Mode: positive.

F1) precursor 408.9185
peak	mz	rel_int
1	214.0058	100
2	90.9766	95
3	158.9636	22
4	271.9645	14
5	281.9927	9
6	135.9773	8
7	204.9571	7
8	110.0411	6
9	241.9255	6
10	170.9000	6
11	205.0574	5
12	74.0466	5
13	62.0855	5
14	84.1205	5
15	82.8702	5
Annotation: Likely inorganic or metal-containing ion. tR 15 s.

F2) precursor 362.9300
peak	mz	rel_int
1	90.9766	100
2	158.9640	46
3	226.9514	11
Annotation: Likely salt cluster ion: C2H9O10SNa6+. tR 16 s.

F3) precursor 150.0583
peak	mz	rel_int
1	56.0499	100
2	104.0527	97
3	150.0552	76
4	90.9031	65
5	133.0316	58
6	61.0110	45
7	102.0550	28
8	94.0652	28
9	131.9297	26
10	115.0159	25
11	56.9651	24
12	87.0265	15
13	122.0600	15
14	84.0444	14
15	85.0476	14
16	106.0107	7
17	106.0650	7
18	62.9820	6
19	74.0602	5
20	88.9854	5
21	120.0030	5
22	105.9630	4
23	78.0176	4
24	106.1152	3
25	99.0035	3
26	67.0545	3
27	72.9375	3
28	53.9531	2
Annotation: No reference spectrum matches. No formula scored well. Losses from the precursor: NH3 to 133.0316, CH2O2 to 104.0527, CH4S to 102.0550. Small ions: 102.0550 C4H8NO2+, 74.0602 C3H8NO+, 56.0499 C3H6N+. tR 20 s.

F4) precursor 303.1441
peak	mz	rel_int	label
1	110.0711	100	C5H8N3+
2	175.1194	20
3	156.0770	19	C6H10N3O2+
4	84.0809	8	C5H10N+
5	70.0655	8	C4H8N+
6	86.0968	8	C5H12N+
7	285.1340	7	C15H17N4O2+ (loss of H2O)
8	72.0809	6	C4H10N+
9	129.1023	5	C6H13N2O+
10	212.1181	5	C13H14N3+ (loss of C2H5NO3)
11	120.0813	5	C8H10N+
12	303.1454	4	C15H19N4O3+ precursor
13	138.0671	4
14	202.8769	4
15	147.1132	4
16	249.7930	4
17	204.1366	3
18	99.0022	3
19	83.0605	3
Annotation: Ion C15H19N4O3+, likely [M+H]+ of C15H18N4O3; structure open. Likely class: Carboxylic acids and derivatives. tR 26 s.
Structure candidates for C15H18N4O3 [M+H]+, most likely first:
- Histidinyl-Phenylalanine, NC(Cc1cnc[nH]1)C(=O)NC(Cc1ccccc1)C(=O)O: 0.16
- Phe-his, NC(Cc1ccccc1)C(=O)NC(Cc1cnc[nH]1)C(=O)O: 0.06
- not listed: 0.78

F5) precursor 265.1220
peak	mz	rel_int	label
1	265.1223	100	C18H17O2+ precursor
2	223.1418	26
3	171.0806	16	C12H11O+ (loss of C6H6O)
4	131.0490	15	C9H7O+
5	133.0646	11	C9H9O+
6	145.0645	6	C10H9O+
7	72.0809	5
8	107.0491	3	C7H7O+
9	237.1267	3	C17H17O+ (loss of CO)
10	237.0916	3	C16H13O2+ (loss of C2H4)
11	91.8689	3
Annotation: Ion formula C18H17O2+; adduct and structure open. tR 167 s.

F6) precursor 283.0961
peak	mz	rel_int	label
1	179.0337	100	C9H7O4+
2	283.0961	22	C17H15O4+ precursor
3	197.0438	15
4	180.0375	3
5	137.0229	2
Annotation: Ion C17H15O4+, likely [M+H]+ of C17H14O4; structure open. tR 225 s.

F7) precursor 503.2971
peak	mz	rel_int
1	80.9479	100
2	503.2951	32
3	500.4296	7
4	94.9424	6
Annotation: Ion formula C27H44NaO7+; adduct and structure open. A better scan would help confirm this. Much of the strong signal is not assigned to this ion. tR 241 s.

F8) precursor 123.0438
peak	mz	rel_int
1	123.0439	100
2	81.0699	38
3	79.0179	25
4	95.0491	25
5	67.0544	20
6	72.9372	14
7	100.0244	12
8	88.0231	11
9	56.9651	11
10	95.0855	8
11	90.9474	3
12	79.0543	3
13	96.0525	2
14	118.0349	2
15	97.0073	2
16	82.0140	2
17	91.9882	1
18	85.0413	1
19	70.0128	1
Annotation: Ion C7H7O2+, likely [M+H]+ of C7H6O2; structure open. tR 250 s.

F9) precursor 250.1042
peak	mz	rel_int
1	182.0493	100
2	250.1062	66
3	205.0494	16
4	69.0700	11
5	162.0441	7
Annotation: Ion formula probably C11H17NNaO4+. This ion alone may not settle the call. Much of the strong signal is not assigned to this ion. tR 253 s.

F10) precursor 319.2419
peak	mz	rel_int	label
1	319.2418	100	C24H31+ precursor
2	223.1483	15	C17H19+ (loss of C7H12)
3	209.1321	15	C16H17+
4	263.1787	11	C20H23+ (loss of C4H8)
5	159.1166	9	C12H15+
6	211.1476	6	C16H19+
7	109.1010	6	C8H13+
8	81.0700	5	C6H9+
9	131.0851	5	C10H11+
10	197.1314	3	C15H17+
11	95.0856	3	C7H11+
12	185.1322	3	C14H17+
13	107.0851	3	C8H11+
14	237.1624	3
15	171.1173	3	C13H15+
16	173.1334	3
17	225.1637	2	C17H21+ (loss of C7H10)
18	277.1940	2	C21H25+ (loss of C3H6)
19	291.2084	2
20	249.1654	2
21	224.1515	2
22	147.1176	2	C11H15+
23	133.1007	2	C10H13+
24	264.1829	2
25	143.0857	2	C11H11+
26	235.1490	2
27	157.1008	2	C12H13+
28	210.1354	2
29	237.2135	2
30	169.1002	2	C13H13+
31	123.1172	2	C9H15+
32	121.1013	1	C9H13+
33	241.1925	1
34	93.0698	1	C7H9+
35	183.1166	1	C14H15+
36	103.9846	1
Annotation: Ion formula probably C24H31+. tR 270 s.

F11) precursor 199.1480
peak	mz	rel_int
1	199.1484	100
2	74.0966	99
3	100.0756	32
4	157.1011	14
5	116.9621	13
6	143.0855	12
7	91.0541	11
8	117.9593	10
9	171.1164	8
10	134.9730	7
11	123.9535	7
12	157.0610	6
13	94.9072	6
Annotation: Ion formula probably C15H19+. Possibly formed in the source. tR 325 s.

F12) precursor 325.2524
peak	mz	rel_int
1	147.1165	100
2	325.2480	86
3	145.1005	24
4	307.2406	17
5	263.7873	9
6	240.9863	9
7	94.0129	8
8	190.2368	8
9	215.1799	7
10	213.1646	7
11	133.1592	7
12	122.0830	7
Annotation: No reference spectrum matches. Candidate ion formulas, none certain: C23H33O+, score 0.93. Under C23H33O+: peaks explained: 307.2406 C23H31+, 215.1799 C16H23+, 147.1165 C11H15+, 145.1005 C11H13+. tR 330 s.

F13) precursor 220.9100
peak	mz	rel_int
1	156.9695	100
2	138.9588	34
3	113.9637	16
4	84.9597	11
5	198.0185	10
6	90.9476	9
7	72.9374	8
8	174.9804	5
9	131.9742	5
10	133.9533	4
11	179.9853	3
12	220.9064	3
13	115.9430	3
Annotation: Likely inorganic or metal-containing ion. tR 724 s.

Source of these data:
Sample origin: Rattus
MS platform: Q Exactive
Preparation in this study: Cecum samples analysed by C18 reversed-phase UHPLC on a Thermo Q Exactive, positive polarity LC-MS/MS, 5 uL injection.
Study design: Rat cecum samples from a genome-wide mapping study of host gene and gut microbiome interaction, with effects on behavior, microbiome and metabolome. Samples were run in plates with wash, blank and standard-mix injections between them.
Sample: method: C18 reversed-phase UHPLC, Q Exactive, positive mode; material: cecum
Project: SEED - Rat Cecum
MassIVE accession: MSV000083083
